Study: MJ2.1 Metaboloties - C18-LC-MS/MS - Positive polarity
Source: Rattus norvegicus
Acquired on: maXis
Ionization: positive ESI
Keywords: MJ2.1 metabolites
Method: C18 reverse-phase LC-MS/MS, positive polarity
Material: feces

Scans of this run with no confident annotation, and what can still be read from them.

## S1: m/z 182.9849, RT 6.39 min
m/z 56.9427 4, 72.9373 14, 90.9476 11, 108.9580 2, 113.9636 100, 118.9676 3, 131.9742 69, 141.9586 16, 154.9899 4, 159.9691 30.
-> Likely inorganic or metal-containing ion. Estimated probability 0.80.

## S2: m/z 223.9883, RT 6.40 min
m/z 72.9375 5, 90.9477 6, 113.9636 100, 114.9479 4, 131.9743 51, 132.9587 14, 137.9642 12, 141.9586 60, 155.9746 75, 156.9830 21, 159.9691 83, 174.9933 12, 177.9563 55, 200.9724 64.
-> Likely inorganic or metal-containing ion. Estimated probability 0.80.

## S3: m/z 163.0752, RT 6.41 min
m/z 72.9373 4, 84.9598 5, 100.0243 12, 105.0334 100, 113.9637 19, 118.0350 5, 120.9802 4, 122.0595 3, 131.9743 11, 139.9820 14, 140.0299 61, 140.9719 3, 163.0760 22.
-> The ion is C10H11O2+.

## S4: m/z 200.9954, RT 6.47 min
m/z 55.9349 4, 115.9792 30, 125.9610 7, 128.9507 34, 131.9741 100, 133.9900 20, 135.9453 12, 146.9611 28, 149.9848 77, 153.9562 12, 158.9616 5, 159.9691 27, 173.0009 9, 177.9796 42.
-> Likely inorganic or metal-containing ion. Estimated probability 0.80.

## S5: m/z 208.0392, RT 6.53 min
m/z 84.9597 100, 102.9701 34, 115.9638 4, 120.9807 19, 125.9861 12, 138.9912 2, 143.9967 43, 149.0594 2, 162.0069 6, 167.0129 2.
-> Reads as calcium adduct ion (CaC7H10N3O2+). Estimated probability 0.80.

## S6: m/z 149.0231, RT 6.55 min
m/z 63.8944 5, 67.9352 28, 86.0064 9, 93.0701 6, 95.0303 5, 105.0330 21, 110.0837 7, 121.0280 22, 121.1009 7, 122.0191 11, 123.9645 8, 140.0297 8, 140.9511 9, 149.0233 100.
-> Tentative composition C8H5O3+.

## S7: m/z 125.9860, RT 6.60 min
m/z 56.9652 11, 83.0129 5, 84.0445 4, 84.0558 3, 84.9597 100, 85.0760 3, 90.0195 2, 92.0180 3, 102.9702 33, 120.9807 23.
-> Reads as calcium adduct ion (CaC3H4NO2+). Estimated probability 0.65.

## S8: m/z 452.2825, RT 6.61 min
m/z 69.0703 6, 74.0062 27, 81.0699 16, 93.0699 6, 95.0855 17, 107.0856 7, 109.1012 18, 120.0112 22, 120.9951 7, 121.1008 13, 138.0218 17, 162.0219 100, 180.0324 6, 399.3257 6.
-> Tentatively CC(=O)NC(CS(=O)CC=C(C)CCC=C(C)CCC=C(C)CCC=C(C)C)C(=O)O (C25H41NO4S, [M+H]+). Estimated probability 0.52.
Ranked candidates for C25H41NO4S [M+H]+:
  0.52 CC(=O)NC(CS(=O)CC=C(C)CCC=C(C)CCC=C(C)CCC=C(C)C)C(=O)O
  0.48 not listed
Annotated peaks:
  69.0703 C5H9+
  74.0062 C2H4NS+
  81.0699 C6H9+
  93.0699 C7H9+
  95.0855 C7H11+
  107.0856 C8H11+
  109.1012 C8H13+
  120.0112 C3H6NO2S+
  120.9951 C3H5O3S+
  121.1008 C9H13+
  138.0218 C3H8NO3S+
  162.0219 C5H8NO3S+
  180.0324 C5H10NO4S+

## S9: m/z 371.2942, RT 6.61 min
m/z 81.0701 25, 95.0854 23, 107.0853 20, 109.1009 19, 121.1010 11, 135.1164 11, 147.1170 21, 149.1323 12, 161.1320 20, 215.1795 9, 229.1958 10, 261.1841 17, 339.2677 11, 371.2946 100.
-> Likely Methyl Deoxycholate, COC(=O)CCC(C)C1CCC2C3CCC4CC(O)CCC4(C)C3CC(O)C12C or a close isomer (C25H42O4, [M+H-2H2O]+). Estimated probability 0.80.
Ranked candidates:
  0.23 Methyl Deoxycholate, COC(=O)CCC(C)C1CCC2C3CCC4CC(O)CCC4(C)C3CC(O)C12C as [M+H-2H2O]+
  0.06 COC(=O)CCC(C)C1CCC2C3C(O)CC4CC(O)CCC4(C)C3CCC12C as [M+H-2H2O]+
  0.05 COC(=O)CCC(C)C1CCC2C3CCC4C=CCCC4(C)C3CC(O)C12C as [M+H-H2O]+
  0.05 COC(=O)CCC(C)C1CCC2C3CCC4CC(O)CCC4(C)C3C(O)CC12C as [M+H-2H2O]+
  0.03 CC(CCC(=O)O)C1(C)CCC2C3C(O)CC4CC(O)CCC4(C)C3CCC21C as [M+H-2H2O]+
  0.58 not listed
Annotated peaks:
  81.0701 C6H9+
  95.0854 C7H11+
  107.0853 C8H11+
  109.1009 C8H13+
  121.1010 C9H13+
  135.1164 C10H15+
  147.1170 C11H15+
  149.1323 C11H17+
  161.1320 C12H17+
  215.1795 C16H23+
  229.1958 C17H25+
  261.1841 C17H25O2+
  339.2677 C24H35O+ (loss of CH4O)
  371.2946 precursor

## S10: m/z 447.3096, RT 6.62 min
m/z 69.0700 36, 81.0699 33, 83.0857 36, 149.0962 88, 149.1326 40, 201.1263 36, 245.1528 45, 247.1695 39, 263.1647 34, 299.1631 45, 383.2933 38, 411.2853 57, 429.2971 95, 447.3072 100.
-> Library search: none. No confident formula. Precursor loses CH2O2 + H2O to 383.2933. Small ions: 149.1326 C11H17+, 149.0962 C10H13O+, 83.0857 C6H11+, 81.0699 C6H9+, 69.0700 C5H9+.

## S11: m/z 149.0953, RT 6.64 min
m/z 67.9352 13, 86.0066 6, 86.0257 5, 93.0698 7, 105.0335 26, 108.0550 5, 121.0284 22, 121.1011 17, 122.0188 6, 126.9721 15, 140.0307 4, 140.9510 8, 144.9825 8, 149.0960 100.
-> Tentative composition C10H13O+. A better scan would help confirm this.

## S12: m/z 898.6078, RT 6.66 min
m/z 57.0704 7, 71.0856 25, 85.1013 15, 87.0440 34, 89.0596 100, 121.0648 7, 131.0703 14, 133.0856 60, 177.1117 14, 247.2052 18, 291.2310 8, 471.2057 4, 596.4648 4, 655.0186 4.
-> [M+NH4]+ of C45H84O16; a weak lead is CCCCCCCCCc1ccc(OCCOCCOCCOCCOCCOCCOCCOCCOCCOCCOCCOCCOCCOCCOCCO)cc1 or something close to it. Estimated probability 0.52.
Ranked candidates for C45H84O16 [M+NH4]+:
  0.38 CCCCCCCCCc1ccc(OCCOCCOCCOCCOCCOCCOCCOCCOCCOCCOCCOCCOCCOCCOCCO)cc1
  0.06 CCCCCCCCCc1ccccc1OCCOCCOCCOCCOCCOCCOCCOCCOCCOCCOCCOCCOCCOCCOCCO
  0.04 CCC(C)CCC(CC)c1ccc(OCCOCCOCCOCCOCCOCCOCCOCCOCCOCCOCCOCCOCCOCCOCCO)cc1
  0.04 CCCCCCC(C)(C)c1ccc(OCCOCCOCCOCCOCCOCCOCCOCCOCCOCCOCCOCCOCCOCCOCCO)cc1
  0.03 CCCCCC(C)(CC)c1ccc(OCCOCCOCCOCCOCCOCCOCCOCCOCCOCCOCCOCCOCCOCCOCCO)cc1
  0.45 not listed
Annotated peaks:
  57.0704 C4H9+
  71.0856 C5H11+
  85.1013 C6H13+
  87.0440 C4H7O2+
  89.0596 C4H9O2+
  121.0648 C8H9O+
  131.0703 C6H11O3+
  133.0856 C6H13O3+
  177.1117 C8H17O4+
  247.2052 C17H27O+
  291.2310 C19H31O2+

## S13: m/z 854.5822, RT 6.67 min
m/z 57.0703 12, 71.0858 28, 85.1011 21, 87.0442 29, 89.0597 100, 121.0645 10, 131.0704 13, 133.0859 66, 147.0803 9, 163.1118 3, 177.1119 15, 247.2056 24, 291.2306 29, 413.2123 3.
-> [M+NH4]+ of C43H80O15; a weak lead is CCCCCCCCCc1ccc(OCCOCCOCCOCCOCCOCCOCCOCCOCCOCCOCCOCCOCCOCCO)cc1 or something close to it. Class: Phenol ethers. Estimated probability 0.52.
Ranked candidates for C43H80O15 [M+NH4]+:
  0.33 CCCCCCCCCc1ccc(OCCOCCOCCOCCOCCOCCOCCOCCOCCOCCOCCOCCOCCOCCO)cc1
  0.06 CCC(C)CCC(CC)c1ccc(OCCOCCOCCOCCOCCOCCOCCOCCOCCOCCOCCOCCOCCOCCO)cc1
  0.04 CCCCCCC(C)(C)c1ccc(OCCOCCOCCOCCOCCOCCOCCOCCOCCOCCOCCOCCOCCOCCO)cc1
  0.57 not listed
Annotated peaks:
  57.0703 C4H9+
  71.0858 C5H11+
  85.1011 C6H13+
  87.0442 C4H7O2+
  89.0597 C4H9O2+
  121.0645 C8H9O+
  131.0704 C6H11O3+
  133.0859 C6H13O3+
  147.0803 C10H11O+
  177.1119 C8H17O4+
  247.2056 C17H27O+

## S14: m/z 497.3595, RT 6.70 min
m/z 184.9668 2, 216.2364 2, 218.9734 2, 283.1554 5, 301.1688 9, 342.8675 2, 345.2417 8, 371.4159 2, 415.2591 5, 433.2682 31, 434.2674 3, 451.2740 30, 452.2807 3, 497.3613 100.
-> Tentative composition C30H50NaO4+. A better scan would help confirm this.

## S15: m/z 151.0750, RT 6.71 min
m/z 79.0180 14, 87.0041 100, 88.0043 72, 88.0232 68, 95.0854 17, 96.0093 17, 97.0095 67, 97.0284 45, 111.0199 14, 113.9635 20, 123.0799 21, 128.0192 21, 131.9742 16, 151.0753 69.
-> Tentative composition C9H11O2+. May be an in-source fragment. Some main peaks are unassigned, so the spectrum may be mixed.

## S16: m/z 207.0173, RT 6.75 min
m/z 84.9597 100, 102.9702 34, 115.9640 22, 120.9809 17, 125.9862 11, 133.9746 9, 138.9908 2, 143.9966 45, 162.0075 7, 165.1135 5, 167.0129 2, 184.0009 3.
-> Likely inorganic or metal-containing ion. Estimated probability 0.80.

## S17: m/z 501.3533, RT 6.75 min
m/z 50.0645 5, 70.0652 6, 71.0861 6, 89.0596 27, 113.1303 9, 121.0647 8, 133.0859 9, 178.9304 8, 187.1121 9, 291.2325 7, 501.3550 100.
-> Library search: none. No confident formula. Small ions: 133.0859 C6H13O3+, 121.0647 C8H9O+, 89.0596 C4H9O2+, 71.0861 C5H11+, 70.0652 C4H8N+. Often a marker: 133.0859 (polyethylene glycol unit), 89.0596 (polyethylene glycol unit), 70.0652 (proline immonium); isomers are possible.

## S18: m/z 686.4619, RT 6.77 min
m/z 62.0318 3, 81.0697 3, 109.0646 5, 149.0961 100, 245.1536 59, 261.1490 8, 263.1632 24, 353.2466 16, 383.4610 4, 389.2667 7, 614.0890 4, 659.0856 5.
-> Tentative composition C40H64NO8+. Estimated probability 0.71.
Annotated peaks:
  109.0646 C7H9O+
  149.0961 C10H13O+
  245.1536 C16H21O2+
  261.1490 C16H21O3+
  263.1632 C16H23O3+
  353.2466 C24H33O2+

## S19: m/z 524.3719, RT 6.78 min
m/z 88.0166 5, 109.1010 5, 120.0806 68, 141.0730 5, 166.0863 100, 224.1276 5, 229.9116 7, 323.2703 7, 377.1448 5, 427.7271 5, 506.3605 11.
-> Tentatively phenylalaninolithocholic acid, CC(CCC(=O)NC(Cc1ccccc1)C(=O)O)C1CCC2C3CCC4CC(O)CCC4(C)C3CCC12C (C33H49NO4, [M+H]+). Class: Steroids and steroid derivatives. Estimated probability 0.68.
Ranked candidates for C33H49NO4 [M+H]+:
  0.68 phenylalaninolithocholic acid, CC(CCC(=O)NC(Cc1ccccc1)C(=O)O)C1CCC2C3CCC4CC(O)CCC4(C)C3CCC12C
  0.32 not listed
Annotated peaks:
  109.1010 C8H13+
  120.0806 C8H10N+
  166.0863 C9H12NO2+
  224.1276 C12H18NO3+

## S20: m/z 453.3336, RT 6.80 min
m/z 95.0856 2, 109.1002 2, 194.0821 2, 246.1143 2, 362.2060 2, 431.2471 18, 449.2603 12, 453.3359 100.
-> Tentative composition C28H46NaO3+. Another ion of the same compound would help confirm this.

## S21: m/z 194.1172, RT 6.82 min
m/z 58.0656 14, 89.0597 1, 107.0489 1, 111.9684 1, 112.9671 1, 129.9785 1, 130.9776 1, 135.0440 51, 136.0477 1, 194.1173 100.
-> Tentatively (4-carboxyphenyl)methyl-trimethylazanium, C[N+](C)(C)Cc1ccc(C(=O)O)cc1 (C11H16NO2, [M]+). Estimated probability 0.58.
Ranked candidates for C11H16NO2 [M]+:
  0.58 (4-carboxyphenyl)methyl-trimethylazanium, C[N+](C)(C)Cc1ccc(C(=O)O)cc1
  0.06 (3-carboxyphenyl)methyl-trimethylazanium, C[N+](C)(C)Cc1cccc(C(=O)O)c1
  0.36 not listed
Annotated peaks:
  58.0656 C3H8N+
  135.0440 C8H7O2+ (loss of C3H9N)
  194.1173 precursor

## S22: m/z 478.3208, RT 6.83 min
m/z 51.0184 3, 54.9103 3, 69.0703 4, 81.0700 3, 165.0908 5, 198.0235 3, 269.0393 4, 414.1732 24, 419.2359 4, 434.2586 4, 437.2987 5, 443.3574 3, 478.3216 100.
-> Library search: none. No confident formula. Small ions: 81.0700 C6H9+, 69.0703 C5H9+.

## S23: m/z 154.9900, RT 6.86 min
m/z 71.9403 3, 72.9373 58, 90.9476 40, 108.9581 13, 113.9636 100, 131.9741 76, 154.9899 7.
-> Likely inorganic or metal-containing ion. Estimated probability 0.80.

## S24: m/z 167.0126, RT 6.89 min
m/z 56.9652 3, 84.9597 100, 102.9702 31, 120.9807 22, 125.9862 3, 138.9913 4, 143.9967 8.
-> Likely inorganic or metal-containing ion. Estimated probability 0.80.

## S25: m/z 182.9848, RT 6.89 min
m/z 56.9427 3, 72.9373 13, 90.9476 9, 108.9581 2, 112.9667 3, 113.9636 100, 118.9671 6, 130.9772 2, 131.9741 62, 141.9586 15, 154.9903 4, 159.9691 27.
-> Likely inorganic or metal-containing ion. Estimated probability 0.80.

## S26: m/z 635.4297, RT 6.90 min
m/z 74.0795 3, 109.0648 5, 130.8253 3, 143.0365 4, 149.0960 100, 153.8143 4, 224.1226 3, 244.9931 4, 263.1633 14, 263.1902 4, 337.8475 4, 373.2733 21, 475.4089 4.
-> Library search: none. No confident formula. Small ions: 149.0960 C10H13O+, 109.0648 C7H9O+.

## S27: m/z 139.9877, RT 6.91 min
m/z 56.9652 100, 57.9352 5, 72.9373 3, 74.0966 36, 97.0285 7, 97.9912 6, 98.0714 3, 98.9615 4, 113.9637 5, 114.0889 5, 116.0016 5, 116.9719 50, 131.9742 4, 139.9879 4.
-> Likely inorganic or metal-containing ion. Estimated probability 0.80.

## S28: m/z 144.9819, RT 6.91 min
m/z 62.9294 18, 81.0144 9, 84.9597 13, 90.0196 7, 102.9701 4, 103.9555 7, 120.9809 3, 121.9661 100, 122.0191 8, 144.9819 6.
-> Likely inorganic or metal-containing ion. Estimated probability 0.80.

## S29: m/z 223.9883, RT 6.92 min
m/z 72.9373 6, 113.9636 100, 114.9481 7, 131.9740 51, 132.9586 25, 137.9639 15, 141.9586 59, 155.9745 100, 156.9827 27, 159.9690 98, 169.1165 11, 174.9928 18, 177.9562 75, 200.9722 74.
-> Likely inorganic or metal-containing ion. Estimated probability 0.80.
